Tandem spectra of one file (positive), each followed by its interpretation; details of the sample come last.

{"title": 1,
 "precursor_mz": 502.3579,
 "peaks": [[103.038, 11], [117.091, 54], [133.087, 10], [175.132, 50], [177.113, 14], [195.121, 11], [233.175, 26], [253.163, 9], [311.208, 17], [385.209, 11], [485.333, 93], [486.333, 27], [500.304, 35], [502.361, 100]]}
Mass differences fit NH3 to 485.333. Small ions: 103.038 C4H7O3+. Candidate ion formulas, none certain: C27H49N3NaO4+, score 0.15. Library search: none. RT 3.8 min.

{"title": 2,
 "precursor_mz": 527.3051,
 "peaks": [[89.060, 19, "C4H9O2+"], [103.039, 100, "C4H7O3+"], [117.092, 20, "C6H13O2+"], [131.070, 19, "C6H11O3+"], [133.085, 58], [143.107, 35, "C8H15O2+"], [147.065, 51, "C6H11O4+"], [175.132, 20], [177.112, 42, "C8H17O4+"], [191.091, 28, "C8H15O5+"], [207.124, 22, "C9H19O5+"], [235.121, 33], [429.231, 38, "C18H37O11+"], [527.304, 29, "precursor"]]}
Ion C24H47O12+, likely [M+H]+ of C24H46O12; structure open. RT 3.8 min.

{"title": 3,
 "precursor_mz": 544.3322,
 "peaks": [[103.039, 15, "C4H7O3+"], [117.090, 9, "C6H13O2+"], [133.087, 10, "C6H13O3+"], [147.064, 3, "C6H11O4+"], [175.134, 6], [177.114, 4, "C11H15NO+•"], [235.116, 3, "C10H19O6+"], [239.150, 4, "C10H23O6+"], [355.233, 5, "C16H35O8+"], [429.234, 8, "C18H37O11+"], [471.317, 3, "C22H47O10+"], [527.309, 10, "C24H47O12+"], [529.357, 21], [544.333, 100, "precursor"]]}
Ion C24H50NO12+, likely [M+NH4]+ of C24H46O12; structure open. A better scan would help confirm this. RT 3.9 min.

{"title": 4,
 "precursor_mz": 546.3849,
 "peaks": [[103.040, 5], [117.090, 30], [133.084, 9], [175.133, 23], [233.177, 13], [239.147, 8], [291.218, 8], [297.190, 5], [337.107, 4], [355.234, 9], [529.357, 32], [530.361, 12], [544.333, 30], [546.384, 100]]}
Mass differences fit NH3 to 529.357. No formula scored well. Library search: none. RT 3.9 min.

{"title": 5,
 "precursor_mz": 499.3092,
 "peaks": [[103.038, 24, "C4H7O3+"], [117.054, 30, "C5H9O3+"], [117.090, 100, "C6H13O2+"], [133.086, 28, "C6H13O3+"], [175.132, 85], [177.115, 14], [191.088, 18], [191.127, 14, "C9H19O4+"], [209.101, 16, "C8H17O6+"], [233.174, 24, "C12H25O4+"], [267.142, 21, "C11H23O7+"], [483.323, 18], [485.328, 15], [499.309, 36, "precursor"]]}
Ion C23H47O11+, likely [M+H]+ of C23H46O11; structure open. RT 3.9 min.

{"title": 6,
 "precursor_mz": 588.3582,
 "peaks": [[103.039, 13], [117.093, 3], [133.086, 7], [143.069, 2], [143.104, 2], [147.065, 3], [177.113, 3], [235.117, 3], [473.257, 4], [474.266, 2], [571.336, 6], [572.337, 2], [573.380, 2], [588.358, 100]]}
Candidate ion formulas, none certain: C26H54NO13+, score 0.62. Top candidate: [M+NH4]+ of C26H50O13. Assuming C26H54NO13+: peaks explained: 571.336 C26H51O13+, 473.257 C20H41O12+, 235.117 C10H19O6+, 177.113 C8H17O4+, 147.065 C6H11O4+, 143.069 C7H11O3+, 133.086 C6H13O3+, 103.039 C4H7O3+. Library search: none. RT 3.9 min.

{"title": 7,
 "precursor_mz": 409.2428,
 "peaks": [[87.045, 20, "C4H7O2+"], [99.081, 55, "C6H11O+"], [103.039, 57, "C4H7O3+"], [115.074, 26], [117.091, 74, "C6H13O2+"], [133.087, 18, "C6H13O3+"], [157.122, 100, "C9H17O2+"], [161.115, 28], [175.130, 42], [207.126, 20], [233.173, 27, "C12H25O4+"], [235.116, 26, "C10H19O6+"], [253.129, 42, "C10H21O7+"], [409.247, 33, "precursor"]]}
Ion formula probably C19H37O9+. Possibly formed in the source. RT 4.0 min.

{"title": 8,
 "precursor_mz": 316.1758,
 "peaks": [[83.051, 10], [86.061, 10], [114.056, 11], [123.116, 100, "C9H15+"], [124.119, 13], [125.099, 6], [147.066, 10], [149.059, 87, "C9H9O2+"], [150.063, 15], [170.119, 37], [176.053, 9], [261.146, 6], [314.166, 38], [316.178, 41, "precursor"]]}
Ion formula probably C15H26NO6+. The call may need more than this one scan. RT 4.0 min.

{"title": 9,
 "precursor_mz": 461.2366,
 "peaks": [[331.210, 10], [332.210, 3], [389.216, 43], [390.219, 8], [403.229, 2, "C18H36NaO8+"], [461.236, 100, "precursor"]]}
Ion formula probably C20H38NaO10+. RT 4.1 min.
Chance of each structure for C20H38O10 [M+Na]+: C=CCOCCOCCOCCOCCOCCOCCOCCOCCC(=O)O 0.47 | none of these 0.53

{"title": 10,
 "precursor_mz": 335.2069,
 "peaks": [[99.081, 68, "C6H11O+"], [101.096, 5, "C6H13O+"], [103.038, 30, "C4H7O3+"], [115.072, 7], [117.093, 6], [121.050, 6, "C4H9O4+"], [157.122, 100, "C9H17O2+"], [158.126, 13], [215.166, 7], [219.123, 7, "C10H19O5+"], [335.209, 7, "precursor"]]}
Ion C16H31O7+, likely [M+H]+ of C16H30O7; structure open. RT 4.1 min.

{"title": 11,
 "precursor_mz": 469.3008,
 "peaks": [[99.080, 7, "C6H11O+"], [103.038, 17, "C4H7O3+"], [117.055, 23, "C5H9O3+"], [117.092, 100, "C6H13O2+"], [161.079, 8], [175.133, 50], [219.124, 6, "C10H19O5+"], [233.176, 31, "C12H25O4+"], [237.136, 6], [291.217, 11, "C15H31O5+"], [295.179, 12], [297.156, 7, "C12H25O8+"], [453.271, 8, "C21H41O10+"], [469.295, 20]]}
Ion C22H45O10+, likely [M+H]+ of C22H44O10; structure open. RT 4.1 min.

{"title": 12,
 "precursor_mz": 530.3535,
 "peaks": [[103.038, 4, "C4H7O3+"], [117.054, 7, "C5H9O3+"], [117.092, 31, "C6H13O2+"], [131.070, 6, "C6H11O3+"], [175.133, 35], [205.106, 5, "C9H17O5+"], [233.174, 27, "C12H25O4+"], [263.146, 5], [281.159, 6, "C12H25O7+"], [291.215, 13, "C15H31O5+"], [339.203, 7, "C15H31O8+"], [513.327, 50, "C24H49O11+"], [514.331, 16], [530.352, 100, "precursor"]]}
Ion formula probably C24H52NO11+. Another ion of the same compound would help confirm this. RT 4.1 min.

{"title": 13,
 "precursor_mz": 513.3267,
 "peaks": [[101.059, 11, "C5H9O2+"], [103.040, 26, "C4H7O3+"], [117.054, 14, "C5H9O3+"], [117.091, 100, "C6H13O2+"], [118.094, 9], [133.085, 10, "C6H13O3+"], [135.102, 12, "C6H15O3+"], [175.133, 86], [205.109, 18], [233.174, 41, "C12H25O4+"], [291.217, 22, "C15H31O5+"], [339.198, 10], [341.180, 9, "C14H29O9+"], [513.325, 28, "precursor"]]}
Ion C24H49O11+, likely [M+H]+ of C24H48O11; structure open. RT 4.1 min.

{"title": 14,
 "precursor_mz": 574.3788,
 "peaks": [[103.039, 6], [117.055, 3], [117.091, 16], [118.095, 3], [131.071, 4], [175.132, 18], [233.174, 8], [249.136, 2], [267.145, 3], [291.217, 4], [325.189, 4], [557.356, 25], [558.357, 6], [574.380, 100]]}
Small ions: 131.071 C6H11O3+, 117.055 C5H9O3+, 103.039 C4H7O3+. Candidate ion formulas, none certain: C30H53N3NaO6+, score 0.20. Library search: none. RT 4.2 min.

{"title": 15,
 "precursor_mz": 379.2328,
 "peaks": [[99.081, 41, "C6H11O+"], [103.039, 24, "C4H7O3+"], [115.076, 8, "C6H11O2+"], [117.090, 4], [147.064, 6, "C6H11O4+"], [157.123, 100, "C9H17O2+"], [158.125, 9], [205.106, 9, "C9H17O5+"], [215.129, 5, "C11H19O4+"], [215.163, 6, "C12H23O3+"], [223.114, 8]]}
Ion C18H35O8+, likely [M+H]+ of C18H34O8; structure open. RT 4.2 min.

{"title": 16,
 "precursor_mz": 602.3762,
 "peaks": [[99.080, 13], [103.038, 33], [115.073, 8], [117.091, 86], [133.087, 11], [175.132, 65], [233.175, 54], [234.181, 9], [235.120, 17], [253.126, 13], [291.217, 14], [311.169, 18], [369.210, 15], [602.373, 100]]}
Small ions: 133.087 C6H13O3+, 103.038 C4H7O3+. No formula scored well. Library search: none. RT 4.2 min.

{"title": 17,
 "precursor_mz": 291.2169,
 "peaks": [[99.080, 55, "C6H11O+"], [101.096, 9, "C6H13O+"], [115.075, 9, "C6H11O2+"], [117.091, 20, "C6H13O2+"], [157.122, 100, "C9H17O2+"], [158.125, 11], [175.133, 12], [215.164, 9, "C12H23O3+"], [291.217, 87, "precursor"]]}
Ion C15H31O5+, likely [M+H]+ of C15H30O5; structure open. RT 4.2 min.
Chance of each structure for C15H30O5 [M+H]+: C=CCOCC(C)OCC(C)OCC(C)OCC(C)O 0.30 | C=CCOCC(CC)(CO)COCC(CC)(CO)CO 0.10 | 2-[2-[2-(2-prop-2-enoxypropoxy)propoxy]propoxy]propan-1-ol, C=CCOC(C)COC(C)COC(C)COC(C)CO 0.06 | none of these 0.54

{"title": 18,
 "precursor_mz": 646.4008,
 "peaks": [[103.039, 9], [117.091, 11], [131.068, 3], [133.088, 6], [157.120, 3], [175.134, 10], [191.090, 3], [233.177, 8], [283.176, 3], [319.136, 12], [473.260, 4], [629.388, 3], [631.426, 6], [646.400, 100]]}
Small ions: 103.039 C4H7O3+. No formula scored well. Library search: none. RT 4.2 min.

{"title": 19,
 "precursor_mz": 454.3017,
 "peaks": [[103.074, 8, "C5H11O2+"], [115.074, 7, "C6H11O2+"], [117.091, 6, "C6H13O2+"], [131.070, 100, "C6H11O3+"], [189.113, 34, "C9H17O4+"], [247.154, 23, "C12H23O5+"], [305.196, 9, "C15H29O6+"], [437.280, 13], [439.290, 21], [454.301, 95, "precursor"]]}
Ion C21H44NO9+, likely [M+NH4]+ of C21H40O9; structure open. RT 4.3 min.

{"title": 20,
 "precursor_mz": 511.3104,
 "peaks": [[99.081, 29, "C6H11O+"], [103.039, 30, "C4H7O3+"], [103.075, 13, "C5H11O2+"], [131.070, 95, "C6H11O3+"], [133.085, 13, "C6H13O3+"], [157.122, 100, "C9H17O2+"], [175.132, 12], [189.113, 23, "C9H17O4+"], [215.164, 11, "C12H23O3+"], [247.154, 23, "C12H23O5+"], [297.156, 16, "C12H25O8+"], [355.195, 15, "C15H31O9+"], [357.146, 14], [497.293, 29, "C23H45O11+"]]}
Ion C24H47O11+, likely [M+H]+ of C24H46O11; structure open. RT 4.4 min.

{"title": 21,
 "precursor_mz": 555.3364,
 "peaks": [[99.080, 28, "C6H11O+"], [103.039, 36, "C4H7O3+"], [115.075, 19, "C6H11O2+"], [117.090, 13, "C6H13O2+"], [131.070, 43, "C6H11O3+"], [133.086, 17, "C6H13O3+"], [157.122, 100, "C9H17O2+"], [158.125, 13], [175.133, 20], [189.111, 12, "C9H17O4+"], [191.091, 13, "C8H15O5+"], [235.118, 25, "C10H19O6+"], [341.180, 36, "C14H29O9+"], [399.222, 22, "C17H35O10+"]]}
Ion C26H51O12+, likely [M+H]+ of C26H50O12; structure open. RT 4.4 min.

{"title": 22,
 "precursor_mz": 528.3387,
 "peaks": [[103.040, 29, "C4H7O3+"], [117.053, 32, "C5H9O3+"], [117.091, 60, "C6H13O2+"], [133.086, 31, "C6H13O3+"], [157.121, 16, "C9H17O2+"], [175.132, 64], [177.110, 13], [215.163, 12, "C12H23O3+"], [233.175, 32, "C12H25O4+"], [295.108, 12], [297.158, 9], [313.118, 12], [357.145, 17], [528.338, 100, "precursor"]]}
Ion formula probably C24H50NO11+. RT 4.4 min.

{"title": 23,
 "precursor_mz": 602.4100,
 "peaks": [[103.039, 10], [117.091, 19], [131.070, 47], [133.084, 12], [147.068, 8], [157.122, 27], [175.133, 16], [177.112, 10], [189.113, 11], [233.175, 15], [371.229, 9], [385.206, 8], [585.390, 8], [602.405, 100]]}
Small ions: 103.039 C4H7O3+. Candidate ion formulas, none certain: C28H60NO12+, score 0.13. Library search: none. RT 4.4 min.

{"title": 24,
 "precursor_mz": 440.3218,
 "peaks": [[103.038, 18, "C4H7O3+"], [115.075, 17, "C6H11O2+"], [117.054, 25, "C5H9O3+"], [117.092, 58, "C6H13O2+"], [131.070, 43, "C6H11O3+"], [133.086, 50, "C6H13O3+"], [157.121, 87, "C9H17O2+"], [175.134, 26], [191.133, 16], [267.176, 16], [423.297, 67, "C21H43O8+"], [424.307, 22], [425.310, 54], [440.322, 100, "precursor"]]}
Ion formula probably C21H46NO8+. The call may need more than this one scan. RT 4.5 min.

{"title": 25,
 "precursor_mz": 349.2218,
 "peaks": [[99.081, 53, "C6H11O+"], [101.095, 7], [115.075, 12, "C6H11O2+"], [117.055, 15, "C5H9O3+"], [117.091, 6, "C6H13O2+"], [157.123, 100, "C9H17O2+"], [158.126, 10], [175.098, 5], [193.107, 4, "C8H17O5+"], [215.164, 15, "C12H23O3+"], [233.137, 4, "C11H21O5+"], [251.146, 5], [349.223, 7, "precursor"]]}
Ion formula probably C17H33O7+. RT 4.5 min.

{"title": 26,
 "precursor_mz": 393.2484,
 "peaks": [[99.081, 41, "C6H11O+"], [101.096, 5, "C6H13O+"], [103.039, 16, "C4H7O3+"], [115.075, 9, "C6H11O2+"], [157.122, 100, "C9H17O2+"], [158.124, 11], [161.083, 5], [215.164, 20, "C12H23O3+"], [237.134, 10, "C10H21O6+"], [393.248, 8, "precursor"]]}
Ion C19H37O8+, likely [M+H]+ of C19H36O8; structure open. RT 4.5 min.

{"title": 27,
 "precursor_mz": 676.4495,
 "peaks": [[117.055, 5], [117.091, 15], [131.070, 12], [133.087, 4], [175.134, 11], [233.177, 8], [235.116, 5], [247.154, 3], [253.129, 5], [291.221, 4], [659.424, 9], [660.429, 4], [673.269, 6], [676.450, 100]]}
Mass differences fit NH3 to 659.424. Candidate ion formulas, none certain: C37H62N3O8+, score 0.22. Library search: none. RT 4.5 min.

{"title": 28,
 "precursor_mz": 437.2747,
 "peaks": [[99.080, 38, "C6H11O+"], [103.039, 17, "C4H7O3+"], [115.075, 11, "C6H11O2+"], [133.085, 4, "C6H13O3+"], [157.123, 100, "C9H17O2+"], [158.125, 11], [165.078, 4], [175.132, 6], [205.107, 9, "C9H17O5+"], [215.164, 23, "C12H23O3+"], [223.118, 7, "C9H19O6+"], [263.149, 6, "C12H23O6+"], [281.159, 6, "C12H25O7+"], [339.200, 4, "C15H31O8+"]]}
Ion C21H41O9+, likely [M+H]+ of C21H40O9; structure open. RT 4.6 min.
Chance of each structure for C21H40O9 [M+H]+: C=CCOCC(C)OCC(C)OCC(C)OCC(C)OCCOCCOCC(=O)O (in silico) 0.10 | none of these 0.90

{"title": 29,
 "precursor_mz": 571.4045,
 "peaks": [[115.075, 10, "C6H11O2+"], [117.091, 100, "C6H13O2+"], [133.086, 17, "C6H13O3+"], [135.102, 9, "C6H15O3+"], [157.123, 16, "C9H17O2+"], [175.132, 75], [177.113, 11, "C8H17O4+"], [205.143, 9, "C10H21O4+"], [233.174, 41, "C12H25O4+"], [291.215, 18, "C15H31O5+"], [295.106, 9], [337.113, 9], [555.366, 11], [571.403, 52, "precursor"]]}
Ion C28H59O11+, likely [M+H]+ of C28H58O11; structure open. RT 4.6 min.

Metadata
Mass spectrometer: maXis
Run type: blank
Title: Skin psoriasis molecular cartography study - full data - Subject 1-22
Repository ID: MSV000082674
